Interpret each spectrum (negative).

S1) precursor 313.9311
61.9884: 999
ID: Likely inorganic or metal-containing ion. This scan alone may not settle the call. Retention time: 9.2 min. CE 77.

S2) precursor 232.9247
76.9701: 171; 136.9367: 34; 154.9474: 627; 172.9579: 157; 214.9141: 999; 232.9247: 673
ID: Likely inorganic or metal-containing ion. The spectrum may be mixed. Retention time: 9.2 min. CE 77.

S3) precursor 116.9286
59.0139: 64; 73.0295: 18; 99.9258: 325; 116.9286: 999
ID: Unknown. Retention time: 9.2 min. CE 77.

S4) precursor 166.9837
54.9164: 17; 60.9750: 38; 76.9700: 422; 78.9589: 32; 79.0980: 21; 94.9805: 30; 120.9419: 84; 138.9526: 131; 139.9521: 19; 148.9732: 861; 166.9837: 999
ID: Likely inorganic or metal-containing ion. Retention time: 9.2 min. CE 77.

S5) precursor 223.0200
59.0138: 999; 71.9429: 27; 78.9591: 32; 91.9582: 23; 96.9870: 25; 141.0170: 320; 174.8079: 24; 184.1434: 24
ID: Probably not a sample metabolite as such: salt cluster ion, C6H9O6Na2-. Retention time: 9.2 min. CE 77.

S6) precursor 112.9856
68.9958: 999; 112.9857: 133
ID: Likely Trifluoroacetic acid, O=C(O)C(F)(F)F (C2HF3O2, [M-H]-). Class: Carboxylic acids and derivatives. Retention time: 9.2 min. CE 77.
Ranked candidates for C2HF3O2 [M-H]-: Trifluoroacetic acid, O=C(O)C(F)(F)F: 0.82 | other: 0.18
Peak assignments: 112.9857: C2F3O2- precursor | 68.9958: CF3- (CO2 lost)

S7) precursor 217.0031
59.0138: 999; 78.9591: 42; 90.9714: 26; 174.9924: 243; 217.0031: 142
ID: Tentative formulas, best first: C4H11O6P2- (60% of fragment height). Mass differences fit C2H2O to 174.9924. By mass alone: 59.0138 C2H3O2-. Retention time: 9.2 min. CE 77.

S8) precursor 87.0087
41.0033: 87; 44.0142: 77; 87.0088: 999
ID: The ion is C3H3O3-. This scan alone may not settle the call. Retention time: 9.2 min. CE 77.
Peak assignments: 87.0088: C3H3O3- precursor | 41.0033: C2HO- (CH2O2 lost)

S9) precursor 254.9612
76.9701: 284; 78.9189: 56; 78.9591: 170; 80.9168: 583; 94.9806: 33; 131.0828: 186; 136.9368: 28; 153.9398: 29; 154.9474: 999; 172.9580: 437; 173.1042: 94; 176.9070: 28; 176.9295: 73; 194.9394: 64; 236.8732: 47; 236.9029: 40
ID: Likely inorganic or metal-containing ion. The spectrum may be mixed. Retention time: 9.2 min. CE 77.

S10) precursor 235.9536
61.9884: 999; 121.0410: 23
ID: Tentative formulas, best first: C5H3ClN3O4S- (73% of fragment height). Retention time: 9.2 min. CE 77.

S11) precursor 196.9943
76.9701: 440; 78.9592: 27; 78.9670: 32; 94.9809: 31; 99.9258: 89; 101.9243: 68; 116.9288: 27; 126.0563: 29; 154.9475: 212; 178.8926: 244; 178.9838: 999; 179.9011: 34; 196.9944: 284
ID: Likely inorganic or metal-containing ion. Retention time: 9.2 min. CE 77.

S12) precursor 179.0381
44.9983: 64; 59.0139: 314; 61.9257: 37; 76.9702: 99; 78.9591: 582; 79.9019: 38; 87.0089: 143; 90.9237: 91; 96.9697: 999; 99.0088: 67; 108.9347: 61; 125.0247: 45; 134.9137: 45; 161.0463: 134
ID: By mass alone: 87.0089 C3H3O3-, 59.0139 C2H3O2-. The spectrum may be mixed. Retention time: 9.2 min. CE 77.

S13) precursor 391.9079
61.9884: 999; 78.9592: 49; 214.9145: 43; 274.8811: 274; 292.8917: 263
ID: Likely inorganic or metal-containing ion. Retention time: 9.2 min. CE 77.

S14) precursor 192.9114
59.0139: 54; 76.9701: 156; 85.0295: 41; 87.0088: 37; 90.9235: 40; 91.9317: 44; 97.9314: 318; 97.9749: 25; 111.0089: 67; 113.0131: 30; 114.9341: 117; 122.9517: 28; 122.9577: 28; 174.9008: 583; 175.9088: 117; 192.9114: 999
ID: Likely inorganic or metal-containing ion. Retention time: 9.2 min. CE 77.

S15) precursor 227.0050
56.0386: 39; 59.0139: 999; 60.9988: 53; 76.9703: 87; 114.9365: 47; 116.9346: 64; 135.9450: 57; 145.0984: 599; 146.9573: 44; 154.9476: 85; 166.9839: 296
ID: Mass differences fit C2H4O2 to 166.9839. Retention time: 9.2 min. CE 77.

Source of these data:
Organism: Mus musculus
Mass spectrometer: Thermo orbitrap exploris 240
Genotype: control (empty vector)
Material: differentiated brown adipocytes
Treatment: unlabeled BCAA
Sample: chromatography: HILIC; ACQUITY UPLC BEH Amide (100 × 2.1mm, 1.7um)
Dataset: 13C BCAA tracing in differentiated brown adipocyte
